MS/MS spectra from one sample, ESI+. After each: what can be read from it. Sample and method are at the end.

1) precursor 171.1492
# Large, > 33 %
171.1492 [C9H19N2O+ (precursor)]	97.0289	89.0715 [C3H9N2O+ (loss of C6H10)]	72.0450 [C3H6NO+ (loss of C6H13N)]
# Medium, 8–33 %
157.0498	156.0939	153.1099	153.0546	148.9771	143.0857	139.0390	125.0600	111.0444	97.0651 [C6H9O+ (loss of C3H10N2)]	83.0861 [C6H11+ (loss of C3H8N2O)]	83.0497 [C5H7O+ (loss of C4H12N2)]	81.0706 [C6H9+ (loss of C3H10N2O)]	79.0547 [C6H7+ (loss of C3H12N2O)]	55.0550 [C4H7+ (loss of C5H12N2O)]
# Small, ≤ 8 %
130.9662	128.0619	125.0962 [C8H13O+ (loss of CH6N2)]
-> C9H19N2O+; most likely C9H18N2O as [M+H]+. No structure assigned. Confidence 0.89. Retention 2.5 min.

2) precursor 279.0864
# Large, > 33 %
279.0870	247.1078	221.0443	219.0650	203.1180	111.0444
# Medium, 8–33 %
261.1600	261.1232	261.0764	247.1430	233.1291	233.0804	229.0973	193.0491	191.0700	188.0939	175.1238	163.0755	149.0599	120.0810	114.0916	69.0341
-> Precursor loses H2O to 261.0764, C2H4O2 to 219.0650. Low-mass fragments fit 120.0810 C8H10N+, 114.0916 C6H12NO+, 111.0444 C6H7O2+, 69.0341 C4H5O+. Retention 2.5 min.

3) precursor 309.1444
# Large, > 33 %
309.1444 [C15H21N2O5+ (precursor)]
# Medium, 8–33 %
292.1189 [C15H18NO5+ (loss of NH3)]	291.1701	291.1338 [C15H19N2O4+ (loss of H2O)]	291.0958	277.1186 [C14H17N2O4+ (loss of CH4O)]	264.1231 [C14H18NO4+ (loss of CH3NO)]	249.1228	246.1120	245.0882	221.1296 [C12H17N2O2+ (loss of C3H4O3)]	217.0871 [C13H13O3+ (loss of C2H8N2O2)]	203.1069 [C13H15O2+ (loss of C2H6N2O3)]	203.0683	189.0903	175.0751 [C11H11O2+ (loss of C4H10N2O3)]	159.0808 [C11H11O+ (loss of C4H10N2O4)]	155.0702 [C8H11O3+ (loss of C7H10N2O2)]	153.0550 [C8H9O3+ (loss of C7H12N2O2)]	140.0710 [C7H10NO2+ (loss of C8H11NO3)]	138.0913 [C8H12NO+ (loss of C7H9NO4)]	120.0811 [C8H10N+ (loss of C7H11NO5)]
-> Composition C15H21N2O5+; not identified further. Confidence 0.99. Retention 2.5 min.

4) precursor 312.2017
# Large, > 33 %
266.1386	161.0961 [C11H13O+ (loss of C2H17NO6)]	74.0243
# Medium, 8–33 %
294.1342	248.1279	230.1180	220.1333	203.1067	202.1227	198.0758	193.1225 [C12H17O2+ (loss of CH13NO5)]	191.1071	175.1120	152.0706 [C8H10NO2+ (loss of C5H20O5)]	133.1013 [C10H13+ (loss of C3H17NO7)]	126.0552	119.0857 [C9H11+ (loss of C4H19NO7)]	117.0549 [C5H9O3+ (loss of C8H21NO4)]	95.0860 [C7H11+]	88.0399	80.0501	74.0971
-> Best ion formula, uncertain: C13H30NO7+. The call may need more than this one scan. Confidence 0.55. Retention 2.5 min.

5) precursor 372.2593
# Large, > 33 %
133.0861 [C6H13O3+]	89.0602 [C4H9O2+]	74.0970
# Medium, 8–33 %
327.2019 [C14H31O8+ (loss of C2H7N)]	319.1186	201.0902	177.1120 [C8H17O4+ (loss of C8H21NO4)]	130.0861	86.0969	70.0657
# Small, ≤ 8 %
309.1347	309.0962	308.1143	294.0954	291.1218	219.8941	183.1142	180.1022 [C10H14NO2+ (loss of C6H24O6)]	101.0600 [C5H9O2+]	98.0604	84.0815	57.0706 [C4H9+]
-> Best ion formula, uncertain: C16H38NO8+. Confidence 0.64. Retention 2.6 min.

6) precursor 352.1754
# Large, > 33 %
74.0970 [C4H12N+]
# Medium, 8–33 %
352.1743 [C18H26NO6+ (precursor)]	334.1297	150.0775 [C5H12NO4+]	57.0705 [C4H9+]
# Small, ≤ 8 %
334.2016	334.0884	320.1143	316.1209	306.1345 [C16H20NO5+ (loss of C2H6O)]	302.1036	288.1259	274.1076 [C15H16NO4+ (loss of C3H10O2)]	260.1296 [C15H18NO3+ (loss of C3H8O3)]	260.0935	246.1116	228.1021	218.8956	188.1067 [C12H14NO+ (loss of C6H12O5)]	119.0855	110.0598	83.0495 [C5H7O+]
-> Best ion formula, uncertain: C18H26NO6+. A better scan would help confirm this. Confidence 0.83. Retention 2.6 min.
Possible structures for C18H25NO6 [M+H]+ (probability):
- Retrorsine, CC=C1CC(C)C(O)(CO)C(=O)OCC2=CCN3CCC(OC1=O)C23: 0.08
- Anacrotine, CC=C1CC(C)C(C)(O)C(=O)OCC2=CCN3CC(O)C(OC1=O)C23: 0.06
- Senecionine N-oxide, CC=C1CC(C)C(C)(O)C(=O)OCC2=CC[N+]3([O-])CCC(OC1=O)C23: 0.03
- CCCN1c2cc(OC)c(OC)cc2C(O)=C(CC(=O)OCC)C1O: 0.03
- none of these: 0.80

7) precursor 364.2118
# Large, > 33 %
364.2143 [C20H30NO5+ (precursor)]	332.1862 [C19H26NO4+ (loss of CH4O)]
# Medium, 8–33 %
124.1122 [C8H14N+]	74.0970 [C4H12N+]
# Small, ≤ 8 %
346.1351	346.0927	332.1433	320.2237 [C19H30NO3+ (loss of CO2)]	318.1368	314.1776	306.1630	304.1584	302.2135	286.1809 [C18H24NO2+ (loss of C2H6O3)]	230.1190 [C14H16NO2+ (loss of C6H14O3)]	230.0571	126.0552 [C6H8NO2+]	110.0602 [C6H8NO+]	98.0608 [C5H8NO+]	96.0813 [C6H10N+]	70.0657 [C4H8N+]	69.0341 [C4H5O+]
-> Best ion formula, uncertain: C20H30NO5+. Confidence 0.75. Retention 2.6 min.

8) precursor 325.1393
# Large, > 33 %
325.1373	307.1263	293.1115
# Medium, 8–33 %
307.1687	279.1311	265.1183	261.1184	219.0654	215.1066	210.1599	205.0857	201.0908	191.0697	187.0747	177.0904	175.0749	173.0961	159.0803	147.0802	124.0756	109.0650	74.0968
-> Precursor loses C2H4O2 to 265.1183. Low-mass fragments fit 173.0961 C12H13O+, 124.0756 C7H10NO+, 109.0650 C7H9O+, 74.0968 C4H12N+. Retention 2.6 min.

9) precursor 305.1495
# Large, > 33 %
305.1505 [C16H21N2O4+ (precursor)]	287.1382
# Medium, 8–33 %
287.1007	273.1231 [C15H17N2O3+ (loss of CH4O)]	259.1407	259.1021	229.1333 [C14H17N2O+ (loss of C2H4O3)]	227.1171
# Small, ≤ 8 %
255.1114	245.1250	245.0874	217.0864 [C13H13O3+ (loss of C3H8N2O)]	199.0751 [C13H11O2+ (loss of C3H10N2O2)]	187.1115 [C13H15O+ (loss of C3H6N2O3)]	185.0956 [C13H13O+ (loss of C3H8N2O3)]	175.0751 [C11H11O2+ (loss of C5H10N2O2)]	173.0959 [C12H13O+ (loss of C4H8N2O3)]	171.0803 [C12H11O+ (loss of C4H10N2O3)]	159.0803 [C11H11O+ (loss of C5H10N2O3)]	145.1014 [C11H13+ (loss of C5H8N2O4)]	145.0650 [C10H9O+ (loss of C6H12N2O3)]	143.0851 [C11H11+ (loss of C5H10N2O4)]
-> C16H21N2O4+; most likely C16H20N2O4 as [M+H]+. No structure assigned. Confidence 0.80. Retention 2.6 min.

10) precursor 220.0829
# Large, > 33 %
220.0825 [C9H10N5O2+ (precursor)]
# Medium, 8–33 %
202.0719 [C9H8N5O+ (loss of H2O)]	192.0877 [C8H10N5O+ (loss of CO)]	185.0457 [C9H5N4O+ (loss of H2O + NH3)]	175.0612 [C8H7N4O+ (loss of CH3NO)]
# Small, ≤ 8 %
203.0560 [C9H7N4O2+ (loss of NH3)]	202.1222	193.0719 [C8H9N4O2+ (loss of HCN)]	188.1070	178.0731 [C7H8N5O+ (loss of C2H2O)]	177.0770 [C8H9N4O+ (loss of HNCO)]	168.0766	164.0571 [C6H6N5O+ (loss of C3H4O)]	160.1116	160.0501 [C8H6N3O+ (loss of CH4N2O)]	159.0667 [C8H7N4+ (loss of CH3NO2)]	152.0816 [C7H10N3O+ (loss of C2N2O)]	150.0665 [C7H8N3O+ (loss of C2H2N2O)]	134.0711 [C7H8N3+ (loss of C2H2N2O2)]	117.0697	107.0858	55.0192
-> [M+H]+ of C9H9N5O2; a weak lead is 2-amino-6-propanoyl-3H-pteridin-4-one, CCC(=O)c1cnc2nc(N)[nH]c(=O)c2n1 or something close to it. Likely class: Pteridines and derivatives. Confidence 0.70. Retention 2.6 min.
Possible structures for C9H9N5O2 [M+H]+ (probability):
- 2-amino-6-propanoyl-3H-pteridin-4-one, CCC(=O)c1cnc2nc(N)[nH]c(=O)c2n1: 0.46
- Nc1nc2n[nH]c(CC#CCO)c2c(=O)[nH]1: 0.07
- none of these: 0.47

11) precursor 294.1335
# Large, > 33 %
294.1338 [C15H20NO5+ (precursor)]	262.1072 [C14H16NO4+ (loss of CH4O)]
# Medium, 8–33 %
276.1241 [C15H18NO4+ (loss of H2O)]	234.1120	216.1022 [C13H14NO2+ (loss of C2H6O3)]	202.0860 [C12H12NO2+ (loss of C3H8O3)]	174.0911 [C11H12NO+ (loss of C4H8O4)]
# Small, ≤ 8 %
276.1586	276.0877	248.1291 [C14H18NO3+ (loss of CH2O2)]	248.0932	244.0972 [C14H14NO3+ (loss of CH6O2)]	234.1495	230.1179	230.0806	221.8238	220.1328 [C13H18NO2+ (loss of C2H2O3)]	189.0782	188.0709 [C11H10NO2+ (loss of C4H10O3)]	160.0753 [C10H10NO+ (loss of C5H10O4)]	74.0971 [C4H12N+]
-> C15H20NO5+; most likely C15H19NO5 as [M+H]+. No structure assigned. Confidence 0.89. Retention 2.6 min.

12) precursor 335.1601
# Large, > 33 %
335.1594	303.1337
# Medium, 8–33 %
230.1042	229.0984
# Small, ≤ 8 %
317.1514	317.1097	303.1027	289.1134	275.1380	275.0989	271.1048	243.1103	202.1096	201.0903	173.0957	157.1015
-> Composition C17H23N2O5+; not identified further. Retention 2.6 min.

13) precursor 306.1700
# Large, > 33 %
306.1699 [C17H24NO4+ (precursor)]
# Medium, 8–33 %
288.1591	274.1442 [C16H20NO3+ (loss of CH4O)]	256.1345 [C16H18NO2+ (loss of CH6O2)]	96.0812 [C6H10N+]
# Small, ≤ 8 %
288.1964	288.1364 [C17H20O4+•]	288.1226	274.1085	262.1796	260.1644 [C16H22NO2+ (loss of CH2O2)]	260.0930	246.1135 [C14H16NO3+ (loss of C3H8O)]	232.1330 [C14H18NO2+ (loss of C3H6O2)]	232.0969 [C13H14NO3+ (loss of C4H10O)]	228.1395 [C15H18NO+ (loss of C2H6O3)]	214.0877	206.0814 [C11H12NO3+ (loss of C6H12O)]	205.0858 [C12H13O3+ (loss of C5H11NO)]	173.0598 [C11H9O2+ (loss of C6H15NO2)]	152.0706 [C8H10NO2+ (loss of C9H14O2)]	74.0972 [C4H12N+]
-> C17H24NO4+; most likely C17H23NO4 as [M+H]+. No structure assigned. Confidence 0.83. Retention 2.6 min.

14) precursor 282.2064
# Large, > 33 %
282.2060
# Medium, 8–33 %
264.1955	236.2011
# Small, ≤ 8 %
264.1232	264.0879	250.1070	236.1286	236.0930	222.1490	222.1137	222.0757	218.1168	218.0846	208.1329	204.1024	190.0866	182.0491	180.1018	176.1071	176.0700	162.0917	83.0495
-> Composition C16H28NO3+; not identified further. Retention 2.6 min.

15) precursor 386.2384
# Large, > 33 %
74.0971
# Medium, 8–33 %
305.1024	103.0391 [C4H7O3+]	89.0599 [C4H9O2+]	87.0443 [C4H7O2+]	57.0705 [C4H9+]
# Small, ≤ 8 %
368.1349	351.1057	291.0875	276.1286	231.1007	201.0895	180.0635	175.0751 [C11H11O2+]	173.0970 [C12H13O+]	138.0911	133.1013 [C10H13+]	124.0755	86.0970	85.0287 [C4H5O2+]	83.0499 [C5H7O+]	70.0656
-> Best ion formula, uncertain: C16H36NO9+. The call may need more than this one scan. Confidence 0.55. Retention 2.6 min.

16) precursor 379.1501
# Large, > 33 %
361.1368	347.1667	347.1226	333.1415	333.1013	319.1273	315.1266	315.0880 [C17H15O6+ (loss of CH8N2O)]	301.1131	287.0964	243.1033	241.0868 [C15H13O3+ (loss of C3H10N2O4)]	213.0911 [C14H13O2+ (loss of C4H10N2O5)]	201.0913 [C13H13O2+ (loss of C5H10N2O5)]	199.0750 [C13H11O2+ (loss of C5H12N2O5)]	197.0969 [C14H13O+ (loss of C4H10N2O6)]	187.0759 [C12H11O2+ (loss of C6H12N2O5)]	185.0959 [C13H13O+ (loss of C5H10N2O6)]	173.0967 [C12H13O+]	169.1013 [C13H13+]	159.0804 [C11H11O+]	74.0969 [C4H12N+]
-> Best ion formula, uncertain: C18H23N2O7+. The call may need more than this one scan. Confidence 0.69. Retention 2.6 min.

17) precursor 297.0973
# Large, > 33 %
279.1330	191.0702 [C11H11O3+ (loss of C3H6O4)]	177.0910 [C11H13O2+ (loss of C3H4O5)]	173.0963 [C12H13O+ (loss of C2H4O6)]	163.0748 [C10H11O2+ (loss of C4H6O5)]	89.0603 [C4H9O2+]
# Medium, 8–33 %
297.0965 [C14H17O7+ (precursor)]	233.0809 [C13H13O4+ (loss of CH2O2 + H2O)]	219.1023 [C13H15O3+ (loss of CH2O4)]	205.0859 [C12H13O3+ (loss of C2H4O4)]	189.0914 [C12H13O2+ (loss of C2H4O5)]	173.0597 [C11H9O2+ (loss of C3H8O5)]	161.0963 [C11H13O+ (loss of C3H4O6)]	159.0805 [C11H11O+ (loss of C3H6O6)]	149.0962 [C10H13O+ (loss of C4H4O6)]	145.1014 [C11H13+ (loss of C3H4O7)]	145.0647 [C10H9O+ (loss of C4H8O6)]	135.0810 [C9H11O+ (loss of C5H6O6)]	123.0807 [C8H11O+ (loss of C6H6O6)]	119.0860 [C9H11+ (loss of C5H6O7)]	99.0447 [C5H7O2+ (loss of C9H10O5)]	83.0496 [C5H7O+]
-> C14H17O7+; most likely C14H16O7 as [M+H]+. No structure assigned. Confidence 0.83. Retention 2.7 min.

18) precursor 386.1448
# Large, > 33 %
74.0970
# Medium, 8–33 %
351.1073 [C17H19O8+ (loss of H2O + NH3)]	305.1017	217.9821	133.1015 [C10H13+]
# Small, ≤ 8 %
259.0952	235.0967 [C13H15O4+ (loss of C4H9NO5)]	217.0856 [C13H13O3+ (loss of C4H11NO6)]	203.1058	199.0749 [C13H11O2+ (loss of C4H13NO7)]	173.0957 [C12H13O+]	168.0678	162.0927 [C10H12NO+]	159.0805 [C11H11O+]	126.0553	105.0701 [C8H9+]	89.0601 [C4H9O2+]	88.0399	86.0971	83.0496 [C5H7O+]	70.0658	57.0706 [C4H9+]
-> Best ion formula, uncertain: C17H24NO9+. A better scan would help confirm this. Confidence 0.88. Retention 2.7 min.

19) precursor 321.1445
# Large, > 33 %
321.1436 [C16H21N2O5+ (precursor)]	289.1180
# Medium, 8–33 %
303.1325	303.0930	289.1562	275.1366	275.0951	261.1203	257.1194	229.0867 [C14H13O3+ (loss of C2H8N2O2)]	218.9932	215.1073 [C14H15O2+ (loss of C2H6N2O3)]	215.0706 [C13H11O3+ (loss of C3H10N2O2)]	201.0910 [C13H13O2+ (loss of C3H8N2O3)]	187.0739	185.0960 [C13H13O+ (loss of C3H8N2O4)]	159.0807 [C11H11O+ (loss of C5H10N2O4)]	157.1012 [C12H13+ (loss of C4H8N2O5)]	143.0856 [C11H11+ (loss of C5H10N2O5)]	131.0856 [C10H11+ (loss of C6H10N2O5)]	105.0701 [C8H9+]	74.0969 [C4H12N+]
-> Best ion formula, uncertain: C16H21N2O5+. Confidence 0.68. Retention 2.7 min.

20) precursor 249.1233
# Large, > 33 %
249.1237 [C13H17N2O3+ (precursor)]
# Medium, 8–33 %
232.0972 [C13H14NO3+ (loss of NH3)]	231.1492	231.1142 [C13H15N2O2+ (loss of H2O)]	219.7988	217.1336	204.1017 [C12H14NO2+ (loss of CH3NO)]	203.1543	203.1051	203.0696	189.1034 [C11H13N2O+ (loss of C2H4O2)]	189.0893	175.1120 [C12H15O+ (loss of CH2N2O2)]	175.0744	161.0950	161.0591	147.0804 [C10H11O+ (loss of C3H6N2O2)]	143.0858 [C11H11+ (loss of C2H6N2O3)]	133.1011 [C10H13+ (loss of C3H4N2O3)]	131.0858 [C10H11+ (loss of C3H6N2O3)]	119.0859 [C9H11+ (loss of C4H6N2O3)]	105.0705 [C8H9+ (loss of C5H8N2O3)]
-> Best ion formula, uncertain: C13H17N2O3+. Confidence 0.60. Retention 2.7 min.

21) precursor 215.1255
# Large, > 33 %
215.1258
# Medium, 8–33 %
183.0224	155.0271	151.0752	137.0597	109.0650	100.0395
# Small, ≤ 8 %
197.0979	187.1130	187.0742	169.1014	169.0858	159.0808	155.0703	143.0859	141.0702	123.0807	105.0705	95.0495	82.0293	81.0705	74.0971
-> Best ion formula, uncertain: C9H20NaO4+. Another ion of the same compound would help confirm this. Retention 2.7 min.

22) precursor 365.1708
# Large, > 33 %
365.1714 [C18H25N2O6+ (precursor)]	347.1607 [C18H23N2O5+ (loss of H2O)]
# Medium, 8–33 %
347.1200	333.1451 [C17H21N2O5+ (loss of CH4O)]	333.1066	319.1651 [C17H23N2O4+ (loss of CH2O2)]	315.1347 [C17H19N2O4+ (loss of CH6O2)]	305.1499 [C16H21N2O4+ (loss of C2H4O2)]	301.1125	287.1378 [C13H21NO6+•]	273.1186	255.1056	218.2534	157.1018 [C12H13+]	74.0972 [C4H12N+]
# Small, ≤ 8 %
287.0980	259.1016	241.0852	213.0927	203.0707 [C12H11O3+ (loss of C6H14N2O3)]	187.0756 [C12H11O2+ (loss of C6H14N2O4)]	124.0765 [C7H10NO+]
-> C18H25N2O6+; most likely C18H24N2O6 as [M+H]+. No structure assigned. Confidence 0.72. Retention 2.7 min.

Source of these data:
Source given for the study: environmental samples
Acquired on: Q Exactive HF
Study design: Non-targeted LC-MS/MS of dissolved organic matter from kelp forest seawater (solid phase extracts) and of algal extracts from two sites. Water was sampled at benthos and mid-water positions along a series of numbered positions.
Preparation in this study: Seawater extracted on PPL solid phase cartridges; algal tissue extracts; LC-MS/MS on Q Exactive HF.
Sample: setting: kelp forest site 1; water position: Benthos; extract: PPL solid phase extraction; material: seawater dissolved organic matter
Title: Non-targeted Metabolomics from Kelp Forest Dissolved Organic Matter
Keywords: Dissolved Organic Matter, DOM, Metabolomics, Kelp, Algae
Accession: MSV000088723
